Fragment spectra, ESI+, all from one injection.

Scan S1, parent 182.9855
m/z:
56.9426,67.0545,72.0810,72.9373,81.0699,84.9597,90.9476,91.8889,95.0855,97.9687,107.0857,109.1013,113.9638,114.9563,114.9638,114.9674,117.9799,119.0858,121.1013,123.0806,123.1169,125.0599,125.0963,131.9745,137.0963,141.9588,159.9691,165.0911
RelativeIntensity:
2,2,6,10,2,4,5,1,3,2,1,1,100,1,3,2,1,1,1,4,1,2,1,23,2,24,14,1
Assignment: Reads as inorganic or metal-containing ion. Elutes at 4.0 min.

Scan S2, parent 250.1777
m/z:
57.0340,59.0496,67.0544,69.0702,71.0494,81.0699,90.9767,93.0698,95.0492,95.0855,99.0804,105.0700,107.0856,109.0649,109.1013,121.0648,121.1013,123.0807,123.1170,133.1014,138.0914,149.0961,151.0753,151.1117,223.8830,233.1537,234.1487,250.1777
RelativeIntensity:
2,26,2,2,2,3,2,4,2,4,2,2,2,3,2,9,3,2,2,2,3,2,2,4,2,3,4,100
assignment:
C3H5O+,C3H7O+,C5H7+,C5H9+,C4H7O+,C6H9+,-,C7H9+,C6H7O+,C7H11+,C6H11O+,C8H9+,C8H11+,C7H9O+,C8H13+,C8H9O+,C9H13+,C8H11O+,C9H15+,C10H13+,C8H12NO+,C10H13O+,-,C10H15O+ (loss of C3H10NNaO),-,-,-,C13H25NNaO2+ (precursor)
Assignment: Tentatively 13-aminotridec-8-enoic acid, NCCCCC=CCCCCCCC(=O)O or a related isomer (C13H25NO2, [M+Na]+). Another ion of the same compound would help confirm this. Elutes at 4.0 min.

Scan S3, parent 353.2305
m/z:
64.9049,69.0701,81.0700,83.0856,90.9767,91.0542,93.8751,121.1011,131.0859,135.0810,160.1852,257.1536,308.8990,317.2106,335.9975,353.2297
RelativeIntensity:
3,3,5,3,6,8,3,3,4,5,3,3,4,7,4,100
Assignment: Tentative composition C18H34NaO5+. This scan alone may not settle the call. Elutes at 4.0 min.

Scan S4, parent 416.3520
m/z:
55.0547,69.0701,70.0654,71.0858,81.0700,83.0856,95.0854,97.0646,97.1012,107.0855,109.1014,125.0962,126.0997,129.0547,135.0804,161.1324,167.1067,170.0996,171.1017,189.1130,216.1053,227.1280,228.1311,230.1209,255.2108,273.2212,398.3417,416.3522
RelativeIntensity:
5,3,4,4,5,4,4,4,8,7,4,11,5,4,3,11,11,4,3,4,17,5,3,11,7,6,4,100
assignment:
C4H7+,C5H9+,C4H8N+,C5H11+,C6H9+,C6H11+,C7H11+,C6H9O+,C7H13+,C8H11+,C8H13+,C8H13O+,-,-,C9H11O+,C12H17+,C10H15O2+,-,-,-,-,-,-,-,C19H27+,C19H29O+,C27H44NO+ (loss of H2O),C27H46NO2+ (precursor)
Assignment: Ion formula C27H46NO2+; adduct and structure open. Elutes at 4.0 min.

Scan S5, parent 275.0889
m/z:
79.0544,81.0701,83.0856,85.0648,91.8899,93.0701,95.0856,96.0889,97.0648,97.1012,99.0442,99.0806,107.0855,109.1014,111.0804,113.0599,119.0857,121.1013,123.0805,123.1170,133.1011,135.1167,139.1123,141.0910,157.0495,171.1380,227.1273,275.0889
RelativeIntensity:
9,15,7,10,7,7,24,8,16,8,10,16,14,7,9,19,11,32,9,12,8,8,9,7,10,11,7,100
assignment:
C6H7+,C6H9+,C6H11+,C5H9O+,-,C7H9+,C7H11+,-,C6H9O+,C7H13+,C5H7O2+,C6H11O+,C8H11+,C8H13+,C7H11O+,C6H9O2+,C9H11+,C9H13+,C8H11O+,C9H15+,C10H13+,C10H15+,C9H15O+,C8H13O2+,C7H9O4+,-,-,C13H16NaO5+ (precursor)
Assignment: C13H16NaO5+; most likely C13H16O5 as [M+Na]+. No structure assigned. Elutes at 4.0 min.

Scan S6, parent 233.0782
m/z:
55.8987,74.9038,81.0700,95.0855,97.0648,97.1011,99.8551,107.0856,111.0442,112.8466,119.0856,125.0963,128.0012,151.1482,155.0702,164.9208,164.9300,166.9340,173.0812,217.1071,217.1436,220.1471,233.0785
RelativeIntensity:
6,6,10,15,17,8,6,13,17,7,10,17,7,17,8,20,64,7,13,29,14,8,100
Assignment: Ion formula C11H14NaO4+; adduct and structure open. Another ion of the same compound would help confirm this. Elutes at 4.1 min.

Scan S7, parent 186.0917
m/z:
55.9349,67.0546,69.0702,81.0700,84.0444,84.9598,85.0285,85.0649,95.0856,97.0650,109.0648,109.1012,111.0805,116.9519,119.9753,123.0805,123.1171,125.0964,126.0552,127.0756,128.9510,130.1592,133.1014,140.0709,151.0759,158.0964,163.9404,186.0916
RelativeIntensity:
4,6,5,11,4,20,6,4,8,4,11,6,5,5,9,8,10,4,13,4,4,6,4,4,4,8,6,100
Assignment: Tentative composition C12H12NO+. The call may need more than this one scan. Elutes at 4.1 min.

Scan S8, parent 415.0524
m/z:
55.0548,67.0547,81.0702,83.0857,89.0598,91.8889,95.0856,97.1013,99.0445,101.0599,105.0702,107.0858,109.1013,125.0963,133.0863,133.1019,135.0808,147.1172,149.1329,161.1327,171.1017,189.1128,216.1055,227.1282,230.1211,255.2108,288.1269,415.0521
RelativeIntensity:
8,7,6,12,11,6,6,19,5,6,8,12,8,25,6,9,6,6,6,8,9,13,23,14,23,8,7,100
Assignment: Low-mass fragments fit 171.1017 C9H15O3+, 161.1327 C12H17+, 149.1329 C11H17+, 147.1172 C11H15+, 135.0808 C9H11O+, 133.1019 C10H13+, 133.0863 C6H13O3+, 125.0963 C8H13O+, 109.1013 C8H13+, 107.0858 C8H11+, 105.0702 C8H9+, 101.0599 C5H9O2+, 99.0445 C5H7O2+, 97.1013 C7H13+, 95.0856 C7H11+, 89.0598 C4H9O2+, 83.0857 C6H11+, 81.0702 C6H9+, 67.0547 C5H7+, 55.0548 C4H7+. Possible markers: 133.0863 (polyethylene glycol unit), 89.0598 (polyethylene glycol unit). Elutes at 4.1 min.

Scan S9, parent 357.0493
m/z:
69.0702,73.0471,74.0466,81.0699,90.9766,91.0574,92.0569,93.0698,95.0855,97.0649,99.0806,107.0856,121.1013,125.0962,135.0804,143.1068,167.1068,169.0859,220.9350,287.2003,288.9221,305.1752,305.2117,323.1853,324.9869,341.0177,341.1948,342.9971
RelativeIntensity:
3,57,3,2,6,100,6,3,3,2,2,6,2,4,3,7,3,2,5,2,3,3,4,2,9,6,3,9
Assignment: Low-mass fragments fit 143.1068 C8H15O2+, 107.0856 C8H11+. Elutes at 4.1 min.

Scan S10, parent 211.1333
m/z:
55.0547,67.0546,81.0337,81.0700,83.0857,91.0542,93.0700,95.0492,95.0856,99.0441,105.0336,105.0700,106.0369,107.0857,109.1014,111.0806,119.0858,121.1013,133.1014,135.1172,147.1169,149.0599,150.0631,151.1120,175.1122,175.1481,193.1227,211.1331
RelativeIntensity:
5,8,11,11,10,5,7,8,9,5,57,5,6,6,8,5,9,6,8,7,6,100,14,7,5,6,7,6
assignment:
C4H7+,C5H7+,C5H5O+,C6H9+,C6H11+,C7H7+,C7H9+,C6H7O+,C7H11+,C5H7O2+,C7H5O+,C8H9+,-,C8H11+,C8H13+,C7H11O+,C9H11+ (loss of C3H8O3),C9H13+ (loss of C3H6O3),C10H13+ (loss of C2H6O3),C10H15+ (loss of C2H4O3),C11H15+ (loss of CH2O2 + H2O),C9H9O2+ (loss of C3H10O),-,C10H15O+ (loss of C2H4O2),C12H15O+ (loss of 2 H2O),-,C12H17O2+ (loss of H2O),C12H19O3+ (precursor)
Assignment: C12H19O3+; most likely C12H18O3 as [M+H]+. No structure assigned. Elutes at 4.1 min.

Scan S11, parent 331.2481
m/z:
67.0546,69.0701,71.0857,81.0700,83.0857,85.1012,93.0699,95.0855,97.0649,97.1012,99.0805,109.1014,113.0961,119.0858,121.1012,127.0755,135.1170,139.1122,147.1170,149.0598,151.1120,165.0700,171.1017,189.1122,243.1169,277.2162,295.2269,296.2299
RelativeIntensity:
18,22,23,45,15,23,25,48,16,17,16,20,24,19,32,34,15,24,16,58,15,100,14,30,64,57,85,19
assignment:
C5H7+,C5H9+,C5H11+,C6H9+,C6H11+,C6H13+,C7H9+,C7H11+,C6H9O+,C7H13+,C6H11O+,C8H13+,C7H13O+,C9H11+,C9H13+,C7H11O2+,C10H15+,C9H15O+,C11H15+,C9H9O2+,C10H15O+,-,C9H15O3+,C9H17O4+,-,C18H29O2+ (loss of 3 H2O),C18H31O3+ (loss of 2 H2O),-
Assignment: C18H35O5+; most likely C18H34O5 as [M+H]+. No structure assigned. Elutes at 4.1 min.

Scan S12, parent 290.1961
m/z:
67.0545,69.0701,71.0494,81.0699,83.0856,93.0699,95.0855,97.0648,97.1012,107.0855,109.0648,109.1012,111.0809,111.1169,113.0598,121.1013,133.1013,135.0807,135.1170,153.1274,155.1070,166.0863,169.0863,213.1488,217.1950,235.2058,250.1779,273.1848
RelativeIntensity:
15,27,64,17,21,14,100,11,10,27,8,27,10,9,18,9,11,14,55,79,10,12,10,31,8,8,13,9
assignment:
C5H7+,C5H9+,C4H7O+,C6H9+,C6H11+,C7H9+,C7H11+,C6H9O+,C7H13+,C8H11+,C7H9O+,C8H13+,C7H11O+,C8H15+,C6H9O2+,C9H13+,C10H13+,C9H11O+,C10H15+,C10H17O+,C9H15O2+,-,-,C12H21O3+ (loss of C2H7NO2),-,-,-,-
Assignment: C14H28NO5+; most likely C14H24O5 as [M+NH4]+. No structure assigned. Elutes at 4.1 min.

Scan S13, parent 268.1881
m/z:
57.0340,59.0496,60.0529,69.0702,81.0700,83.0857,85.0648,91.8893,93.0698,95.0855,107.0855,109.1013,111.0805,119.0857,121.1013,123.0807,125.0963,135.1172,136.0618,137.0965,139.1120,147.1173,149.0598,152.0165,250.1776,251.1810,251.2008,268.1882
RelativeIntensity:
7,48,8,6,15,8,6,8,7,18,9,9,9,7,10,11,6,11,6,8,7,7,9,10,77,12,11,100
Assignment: Candidate ion formulas, none certain: C13H27NNaO3+ (74% of fragment height). Mass differences fit H2O to 250.1776. Low-mass fragments fit 136.0618 C5H6N5+, 85.0648 C5H9O+, 83.0857 C6H11+, 69.0702 C5H9+, 59.0496 C3H7O+, 57.0340 C3H5O+. Elutes at 4.1 min.

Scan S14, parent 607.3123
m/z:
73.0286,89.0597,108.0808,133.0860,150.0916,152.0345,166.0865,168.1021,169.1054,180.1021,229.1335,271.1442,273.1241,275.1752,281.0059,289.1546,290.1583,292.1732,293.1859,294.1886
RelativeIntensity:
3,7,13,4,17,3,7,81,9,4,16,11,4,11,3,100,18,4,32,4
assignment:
-,-,C7H10N+,-,C9H12NO+,-,C9H12NO2+,C9H14NO2+,-,-,C14H17N2O+,C16H19N2O2+,C15H17N2O3+,C16H23N2O2+,-,C16H21N2O3+,-,-,C16H25N2O3+,-
Assignment: Tentative composition C33H43N4O7+. Elutes at 4.1 min.

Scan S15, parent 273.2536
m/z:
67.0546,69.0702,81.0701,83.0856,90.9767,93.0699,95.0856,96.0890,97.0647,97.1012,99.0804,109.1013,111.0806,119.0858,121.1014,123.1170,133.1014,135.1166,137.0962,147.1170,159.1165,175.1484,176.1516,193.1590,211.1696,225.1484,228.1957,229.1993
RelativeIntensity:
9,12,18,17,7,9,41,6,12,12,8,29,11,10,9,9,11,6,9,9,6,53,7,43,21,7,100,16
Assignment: Candidate ion formulas, none certain: C15H33N2O2+ (75% of fragment height). Mass differences fit C2H7N to 228.1957. Low-mass fragments fit 123.1170 C9H15+, 109.1013 C8H13+, 99.0804 C6H11O+, 97.1012 C7H13+, 95.0856 C7H11+, 83.0856 C6H11+, 81.0701 C6H9+, 69.0702 C5H9+, 67.0546 C5H7+. Elutes at 4.2 min.

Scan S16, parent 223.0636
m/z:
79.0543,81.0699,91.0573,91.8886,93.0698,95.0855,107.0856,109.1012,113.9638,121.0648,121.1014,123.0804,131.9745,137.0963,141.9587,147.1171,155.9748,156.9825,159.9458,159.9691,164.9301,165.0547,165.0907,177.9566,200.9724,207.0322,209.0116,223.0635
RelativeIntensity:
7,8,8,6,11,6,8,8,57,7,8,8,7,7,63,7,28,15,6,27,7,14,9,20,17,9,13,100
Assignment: Reads as inorganic or metal-containing ion. Elutes at 4.2 min.

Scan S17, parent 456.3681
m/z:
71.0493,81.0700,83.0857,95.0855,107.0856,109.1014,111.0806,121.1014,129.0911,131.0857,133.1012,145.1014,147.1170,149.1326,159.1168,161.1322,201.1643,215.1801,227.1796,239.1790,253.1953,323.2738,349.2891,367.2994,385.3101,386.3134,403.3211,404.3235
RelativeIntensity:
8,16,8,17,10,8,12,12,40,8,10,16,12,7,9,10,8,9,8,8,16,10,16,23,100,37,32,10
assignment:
C4H7O+,C6H9+,C6H11+,C7H11+,C8H11+,C8H13+,C7H11O+,C9H13+,C7H13O2+,C10H11+,C10H13+,C11H13+,C11H15+,C11H17+,C12H15+,C12H17+,C15H21+,C16H23+,C17H23+,C18H23+,-,C24H35+,-,C26H39O+ (loss of H11NO4),C26H41O2+ (loss of H9NO3),-,C26H43O3+ (loss of 2 H2O + NH3),-
Assignment: Tentatively CC(O)C(O)CCC(C)C1CCC2C3C(O)CC4CC(O)CCC4(C)C3CC(O)C12C or a related isomer (C26H46O5, [M+NH4]+). Elutes at 4.2 min.
Possible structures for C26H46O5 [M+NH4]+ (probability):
  CC(O)C(O)CCC(C)C1CCC2C3C(O)CC4CC(O)CCC4(C)C3CC(O)C12C, p=0.22
  CC(CCC(O)CCO)C1CCC2C3C(O)CC4CC(O)CCC4(C)C3CC(O)C12C, p=0.13
  other, p=0.65

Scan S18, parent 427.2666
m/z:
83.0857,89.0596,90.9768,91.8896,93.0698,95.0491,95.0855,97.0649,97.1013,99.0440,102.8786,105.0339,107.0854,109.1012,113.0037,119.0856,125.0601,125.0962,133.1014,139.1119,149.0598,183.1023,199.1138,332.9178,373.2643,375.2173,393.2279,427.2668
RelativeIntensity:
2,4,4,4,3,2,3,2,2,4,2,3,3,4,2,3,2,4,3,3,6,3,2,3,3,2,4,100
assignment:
C6H11+,C4H9O2+,-,-,C7H9+,C6H7O+,C7H11+,C6H9O+,C7H13+,C5H7O2+,-,C7H5O+,C8H11+,C8H13+,-,C9H11+,C7H9O2+,C8H13O+,C10H13+,C9H15O+,C9H9O2+,C10H15O3+,-,-,-,-,-,C21H40NaO7+ (precursor)
Assignment: C21H40NaO7+; most likely C21H40O7 as [M+Na]+. No structure assigned. Another ion of the same compound would help confirm this. Elutes at 4.2 min.

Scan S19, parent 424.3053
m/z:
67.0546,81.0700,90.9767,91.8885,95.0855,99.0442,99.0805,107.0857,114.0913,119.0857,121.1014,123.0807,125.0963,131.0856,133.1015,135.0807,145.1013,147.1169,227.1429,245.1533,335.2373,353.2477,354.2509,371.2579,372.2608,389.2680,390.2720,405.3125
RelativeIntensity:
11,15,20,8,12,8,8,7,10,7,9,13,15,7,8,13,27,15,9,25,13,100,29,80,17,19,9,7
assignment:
C5H7+,C6H9+,-,-,C7H11+,C5H7O2+,C6H11O+,C8H11+,-,C9H11+,C9H13+,C8H11O+,C8H13O+,C10H11+,C10H13+,C9H11O+,C11H13+,C11H15+,C16H19O+,-,C24H31O+ (loss of H11NO4),C24H33O2+ (loss of H9NO3),-,C24H35O3+ (loss of 2 H2O + NH3),-,C24H37O4+ (loss of H2O + NH3),-,-
Assignment: Tentatively 3-alpha-7-beta-12-keto, CC(CCC(=O)O)C1CCC2C3C(O)CC4CC(O)CCC4(C)C3CC(=O)C12C (C24H38O5, [M+NH4]+). Elutes at 4.2 min.
Possible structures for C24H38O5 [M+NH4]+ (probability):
  3-alpha-7-beta-12-keto, CC(CCC(=O)O)C1CCC2C3C(O)CC4CC(O)CCC4(C)C3CC(=O)C12C, p=0.54
  CC(CCC(=O)O)C1CCC2C3OC(=O)CC4CC(O)CCC4(C)C3CCC12C, p=0.05
  CC(CCC(=O)O)C1CCC2C3CCC4CC(O)CC(=O)C4(C)C3CC(O)C12C, p=0.04
  6beta,12alpha-Dihydroxy-3-oxo-5beta-cholan-24-oic Acid, CC(CCC(=O)O)C1CCC2C3CC(O)C4CC(=O)CCC4(C)C3CC(O)C12C, p=0.03
  other, p=0.34
